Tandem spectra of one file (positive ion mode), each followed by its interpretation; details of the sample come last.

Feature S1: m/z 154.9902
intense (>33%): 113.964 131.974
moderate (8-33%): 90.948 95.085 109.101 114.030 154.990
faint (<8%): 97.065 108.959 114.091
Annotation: Likely iron adduct ion: FeC4H7N2O+. Eluted at 485 s.

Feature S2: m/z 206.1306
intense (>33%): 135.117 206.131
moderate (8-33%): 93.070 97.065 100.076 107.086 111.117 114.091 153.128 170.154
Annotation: Tentative composition C10H21ClNO+. Eluted at 516 s.
Peak formulas, by exact mass: 206.131 = precursor; 170.154 = C10H20NO+ loss of HCl; 114.091 = C6H12NO+ loss of C4H9Cl; 111.117 = C8H15+ loss of C2H6ClNO; 107.086 = C8H11+ loss of C2H10ClNO; 100.076 = C5H10NO+ loss of C5H11Cl; 97.065 = C6H9O+ loss of C4H12ClN; 93.070 = C7H9+ loss of C3H12ClNO

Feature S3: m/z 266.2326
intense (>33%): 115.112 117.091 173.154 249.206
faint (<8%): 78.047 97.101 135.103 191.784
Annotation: [M+NH4]+ of C13H28O4, probably Tri(propylene glycol) butyl ether, CCCCOCC(C)OCC(C)OCC(C)O. Eluted at 485 s.
Peak formulas, by exact mass: 249.206 = C13H29O4+ loss of NH3; 173.154 = C10H21O2+ (*C(C)COC(C)COCCCC); 117.091 = C6H13O2+ (*CC(C)OCC(C)O); 115.112 = C7H15O+ (*C(C)COCCCC); 97.101 = C7H13+ loss of C6H19NO4
Structure candidates for C13H28O4 [M+NH4]+, most likely first: Tri(propylene glycol) butyl ether, CCCCOCC(C)OCC(C)OCC(C)O 0.71; 3-[3-(3-butoxypropoxy)propoxy]propan-1-ol, CCCCOCCCOCCCOCCCO 0.08; none of these 0.21

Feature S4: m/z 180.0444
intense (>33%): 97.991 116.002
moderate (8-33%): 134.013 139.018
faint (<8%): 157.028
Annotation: Likely calcium adduct ion: CaC6H10N3O+. Eluted at 489 s.

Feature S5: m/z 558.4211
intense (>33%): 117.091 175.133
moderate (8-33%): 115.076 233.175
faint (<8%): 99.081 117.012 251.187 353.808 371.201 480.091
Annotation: [M+NH4]+ of C27H56O10; best candidate, uncertain: PPG (9), CC(O)COC(C)COC(C)COC(C)COC(C)COC(C)COC(C)COC(C)COC(C)CO. Eluted at 505 s.
Peak formulas, by exact mass: 233.175 = C12H25O4+; 175.133 = C9H19O3+; 117.091 = C6H13O2+; 115.076 = C6H11O2+; 99.081 = C6H11O+
Structure candidates for C27H56O10 [M+NH4]+, most likely first: PPG (9), CC(O)COC(C)COC(C)COC(C)COC(C)COC(C)COC(C)COC(C)COC(C)CO 0.66; none of these 0.34

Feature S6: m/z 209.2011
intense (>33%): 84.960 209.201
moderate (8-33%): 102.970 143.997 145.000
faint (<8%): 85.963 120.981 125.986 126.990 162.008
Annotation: Tentative composition C13H25N2+. Another ion of the same compound would help confirm this. Eluted at 455 s.

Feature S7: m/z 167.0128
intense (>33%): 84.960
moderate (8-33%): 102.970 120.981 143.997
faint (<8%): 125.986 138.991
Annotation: Likely inorganic or metal-containing ion. Eluted at 508 s.

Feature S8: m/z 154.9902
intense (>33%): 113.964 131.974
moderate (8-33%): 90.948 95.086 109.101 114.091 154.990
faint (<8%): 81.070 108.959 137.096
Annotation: Likely iron adduct ion: FeC4H7N2O+. Eluted at 445 s.

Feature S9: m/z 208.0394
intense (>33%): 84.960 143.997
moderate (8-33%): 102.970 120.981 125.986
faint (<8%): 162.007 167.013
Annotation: Likely calcium adduct ion: CaC7H10N3O2+. Eluted at 487 s.

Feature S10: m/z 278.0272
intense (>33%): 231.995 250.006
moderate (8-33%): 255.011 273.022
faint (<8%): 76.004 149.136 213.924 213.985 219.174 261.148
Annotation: Likely metal adduct ion. Eluted at 507 s.

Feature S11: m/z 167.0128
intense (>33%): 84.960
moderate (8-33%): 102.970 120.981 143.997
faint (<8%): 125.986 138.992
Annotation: Likely inorganic or metal-containing ion. Eluted at 470 s.

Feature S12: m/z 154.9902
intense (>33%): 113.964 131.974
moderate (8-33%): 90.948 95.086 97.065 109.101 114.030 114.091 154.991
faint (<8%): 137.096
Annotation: Likely iron adduct ion: FeC4H7N2O+. Eluted at 513 s.

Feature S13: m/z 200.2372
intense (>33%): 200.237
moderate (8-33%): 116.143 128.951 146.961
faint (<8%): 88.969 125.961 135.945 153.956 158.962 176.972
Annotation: Tentative composition C13H30N+. This spectrum alone may not be enough to confirm it. Eluted at 469 s.

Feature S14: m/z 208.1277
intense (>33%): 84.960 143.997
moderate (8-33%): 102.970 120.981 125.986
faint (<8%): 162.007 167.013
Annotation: Tentative composition C10H21ClNO+. The selected precursor is its M+2 isotope peak. Eluted at 516 s.

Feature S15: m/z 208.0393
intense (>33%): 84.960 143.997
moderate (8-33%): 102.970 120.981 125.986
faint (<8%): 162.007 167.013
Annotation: Likely calcium adduct ion: CaC7H10N3O2+. Eluted at 515 s.

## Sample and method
Source given for the study: environmental samples
Acquired on: Q Exactive
Sample: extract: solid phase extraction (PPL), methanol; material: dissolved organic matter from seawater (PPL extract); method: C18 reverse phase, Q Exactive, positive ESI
Data set: Lab ETNP 2017 and 2018
Tags: DOM, marine metabolomes
Repository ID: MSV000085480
